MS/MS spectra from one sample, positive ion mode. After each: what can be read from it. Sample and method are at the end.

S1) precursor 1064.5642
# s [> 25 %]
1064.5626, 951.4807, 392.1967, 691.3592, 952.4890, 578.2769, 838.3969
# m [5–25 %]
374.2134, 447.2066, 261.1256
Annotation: [M+H]+ of C57H77N9O9S; a weak lead is Cyclolinopeptide D, CCC(C)C1NC(=O)C(Cc2c[nH]c3ccccc23)NC(=O)C(Cc2ccccc2)NC(=O)C(Cc2ccccc2)NC(=O)C2CCCN2C(=O)C(C(C)CC)NC(=O)C(C(C)CC)NC(=O)C(CC[S+](C)[O-])NC1=O or something close to it. Confidence 0.52. Eluted at 6.9 min.
Ranked candidates for C57H77N9O9S [M+H]+: Cyclolinopeptide D, CCC(C)C1NC(=O)C(Cc2c[nH]c3ccccc23)NC(=O)C(Cc2ccccc2)NC(=O)C(Cc2ccccc2)NC(=O)C2CCCN2C(=O)C(C(C)CC)NC(=O)C(C(C)CC)NC(=O)C(CC[S+](C)[O-])NC1=O, p=19%; CCC(C)C1NC(=O)C(Cc2c[nH]c3ccccc23)NC(=O)C(Cc2ccccc2)NC(=O)C(Cc2ccccc2)NC(=O)C2CCCN2C(=O)C(CC(C)C)NC(=O)C(CC(C)C)NC(=O)C(CC[S+](C)[O-])NC1=O, p=15%; none of these, p=66%

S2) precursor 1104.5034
# s [> 25 %]
1104.5031 [C56H75N9NaO9S2+ (precursor)], 1040.4993, 1041.5081
# m [5–25 %]
1042.5184 [C55H73N9NaO8S+ (CH2OS lost)], 1084.5374
# w [≤ 5 %]
560.7396, 1083.5186, 1043.5038, 970.4493, 824.4062
Annotation: Likely formula C56H75N9O9S2 ([M+Na]+, ion C56H75N9NaO9S2+). This ion alone may not settle the call. Confidence 0.83. Eluted at 7.0 min.

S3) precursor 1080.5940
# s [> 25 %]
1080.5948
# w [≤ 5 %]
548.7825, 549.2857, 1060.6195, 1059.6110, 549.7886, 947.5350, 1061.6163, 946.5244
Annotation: Tentative composition C56H83N9NaO9S+. This ion alone may not settle the call. Eluted at 7.4 min.

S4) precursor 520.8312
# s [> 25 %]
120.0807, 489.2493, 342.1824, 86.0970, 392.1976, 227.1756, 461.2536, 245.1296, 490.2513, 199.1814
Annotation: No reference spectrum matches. Formula: undetermined. Fragments with one fitting formula: 120.0807 C8H10N+. Eluted at 7.6 min.

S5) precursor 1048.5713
# s [> 25 %]
1048.5675 [C57H78N9O8S+ (precursor)], 935.4857, 822.3980, 691.3642, 578.2756, 936.4857 [C55H66N7O5S+], 392.1974, 245.1277, 692.3630, 579.2780
Annotation: [M+H]+ of C57H77N9O8S; a weak lead is CCC(C)C1NC(=O)C(Cc2c[nH]c3ccccc23)NC(=O)C(Cc2ccccc2)NC(=O)C(Cc2ccccc2)NC(=O)C2CCCN2C(=O)C(CC(C)C)NC(=O)C(CC(C)C)NC(=O)C(CCSC)NC1=O or something close to it. Likely class: Carboxylic acids and derivatives. Confidence 0.52. Eluted at 7.8 min.
Ranked candidates for C57H77N9O8S [M+H]+: CCC(C)C1NC(=O)C(Cc2c[nH]c3ccccc23)NC(=O)C(Cc2ccccc2)NC(=O)C(Cc2ccccc2)NC(=O)C2CCCN2C(=O)C(CC(C)C)NC(=O)C(CC(C)C)NC(=O)C(CCSC)NC1=O, p=18%; CCC(C)C1NC(=O)C(Cc2c[nH]c3ccccc23)NC(=O)C(Cc2ccccc2)NC(=O)C(Cc2ccccc2)NC(=O)C2CCCN2C(=O)C(C(C)CC)NC(=O)C(C(C)CC)NC(=O)C(CCSC)NC1=O (in silico), p=8%; none of these, p=74%

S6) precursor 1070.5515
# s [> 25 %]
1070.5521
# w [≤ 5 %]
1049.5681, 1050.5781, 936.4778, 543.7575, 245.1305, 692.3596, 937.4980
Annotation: Tentative composition C57H77N9NaO8S+. This ion alone may not settle the call. Eluted at 7.8 min.

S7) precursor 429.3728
# s [> 25 %]
165.0905 [C10H13O2+]
# m [5–25 %]
205.1208, 177.0924, 163.1121 [C11H15O+], 429.3731 [C29H49O2+ (precursor)], 191.1069 [C12H15O2+], 164.0851, 166.0938, 149.0947, 233.1551
Annotation: Likely formula C29H48O2 ([M+H]+, ion C29H49O2+). Likely class: Prenol lipids. Confidence 0.74. Eluted at 9.6 min.
Ranked candidates for C29H48O2 [M+H]+: C=C(C)CCCC(C)CCCC(C)CCCC1(C)CCc2c(C)c(O)c(C)c(C)c2O1, p=30%; C=C(C)C(CCC(C)CCCC(C)C)CCC1(C)CCc2c(C)c(O)c(C)c(C)c2O1, p=3%; none of these, p=67%

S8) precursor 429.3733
# s [> 25 %]
165.0914 [C10H13O2+]
# m [5–25 %]
205.1224 [C13H17O2+], 164.0827 [C10H12O2+•], 177.0907 [C11H13O2+], 149.0962 [C10H13O+], 191.1065 [C12H15O2+], 163.1120 [C11H15O+], 166.0954, 429.3736 [C29H49O2+ (precursor)], 219.1408
Annotation: Likely formula C29H48O2 ([M+H]+, ion C29H49O2+). Confidence 0.73. Eluted at 10.2 min.
Ranked candidates for C29H48O2 [M+H]+: C=C(C)CCCC(C)CCCC(C)CCCC1(C)CCc2c(C)c(O)c(C)c(C)c2O1, p=30%; C=C(C)C(CCC(C)CCCC(C)C)CCC1(C)CCc2c(C)c(O)c(C)c(C)c2O1, p=3%; none of these, p=67%

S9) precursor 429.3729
# s [> 25 %]
165.0912 [C10H13O2+]
# m [5–25 %]
429.3722 [C29H49O2+ (precursor)], 177.0914 [C11H13O2+], 163.1115 [C11H15O+], 205.1227 [C13H17O2+], 166.0944, 149.0956 [C10H13O+], 219.1396, 164.0823, 191.1077
Annotation: Likely formula C29H48O2 ([M+H]+, ion C29H49O2+). Confidence 0.73. Eluted at 13.2 min.
Ranked candidates for C29H48O2 [M+H]+: C=C(C)CCCC(C)CCCC(C)CCCC1(C)CCc2c(C)c(O)c(C)c(C)c2O1, p=30%; C=C(C)C(CCC(C)CCCC(C)C)CCC1(C)CCc2c(C)c(O)c(C)c(C)c2O1, p=3%; none of these, p=67%

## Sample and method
Source given for the study: food metagenome
Instrument: maXis
Preparation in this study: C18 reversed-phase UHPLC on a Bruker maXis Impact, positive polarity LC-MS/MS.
Setting: food
Method: maXis Impact C18 RP-UHPLC positive mode
Material: extra firm tofu, fried with multiple ingredients
Data set: GFOP CMI workshop test data
